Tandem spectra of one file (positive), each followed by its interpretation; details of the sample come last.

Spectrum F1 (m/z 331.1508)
strong (>30%): 331.1518 [C17H24NaO5+ precursor]
medium (5-30%): 105.0337 [C7H5O+] 149.0598 [C9H9O2+] 165.0550 [C9H9O3+]
weak (<5%): 69.0702 [C5H9+] 81.0699 [C6H9+] 93.0699 [C7H9+] 95.0492 [C6H7O+] 95.0857 [C7H11+] 105.0698 [C8H9+] 107.0857 [C8H11+] 109.0649 [C7H9O+] 109.1012 [C8H13+] 121.0285 [C7H5O2+] 121.1013 [C9H13+] 133.1011 [C10H13+] 147.1167 [C11H15+] 161.0957 [C11H13O+] 197.0127 215.1049 [C12H16NaO2+] 313.1825 313.2176
Annotation: C17H24NaO5+; most likely C17H24O5 as [M+Na]+. No structure assigned. Eluted at 5.0 min.

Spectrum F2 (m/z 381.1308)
strong (>30%): 381.1313 [C20H22NaO6+ precursor]
medium (5-30%): 71.0494 [C4H7O+] 81.0700 [C6H9+] 93.0699 [C7H9+] 95.0494 [C6H7O+] 95.0856 [C7H11+] 99.0441 [C5H7O2+] 99.0807 [C6H11O+] 107.0854 [C8H11+] 109.0645 [C7H9O+] 109.1012 [C8H13+] 111.0805 [C7H11O+] 119.0858 [C9H11+] 121.1010 [C9H13+] 125.0597 [C7H9O2+] 125.0962 [C8H13O+] 151.0754 [C9H11O2+] 201.1281 [C14H17O+] 209.1163 [C12H17O3+] 210.1203
weak (<5%): 105.0704 [C8H9+] 145.1014 [C11H13+]
Annotation: Tentative composition C20H22NaO6+. Eluted at 5.0 min.

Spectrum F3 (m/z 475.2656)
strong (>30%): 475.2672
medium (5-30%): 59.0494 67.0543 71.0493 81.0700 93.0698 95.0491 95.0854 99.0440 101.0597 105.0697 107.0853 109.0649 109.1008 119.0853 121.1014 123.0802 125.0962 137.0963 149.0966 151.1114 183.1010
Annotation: By mass alone: 149.0966 C10H13O+, 137.0963 C9H13O+, 125.0962 C8H13O+, 121.1014 C9H13+, 119.0853 C9H11+, 109.1008 C8H13+, 109.0649 C7H9O+, 107.0853 C8H11+, 105.0697 C8H9+, 101.0597 C5H9O2+, 99.0440 C5H7O2+, 95.0854 C7H11+, 95.0491 C6H7O+, 93.0698 C7H9+, 81.0700 C6H9+, 71.0493 C4H7O+, 67.0543 C5H7+, 59.0494 C3H7O+. Ranked ion formulas (unconfirmed): C20H44O10P+ 0.47; C22H39N2O9+ 0.28; C25H40NaO7+ 0.11. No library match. Eluted at 5.0 min.

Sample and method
Instrument: Q Exactive
Study design: Study assesses how swabs used for collecting fecal samples affect LC-MS metabolomics. Swab types S1, S2 and S3 were extracted with water, ethanol or methanol at different concentrations, alongside swab-free blanks and fecal dilution series.
Run type: blank
Method: C18 RP-UHPLC Q Exactive positive
Dataset: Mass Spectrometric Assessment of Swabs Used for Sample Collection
Keywords: Swab, metabolomics, GNPS, feces
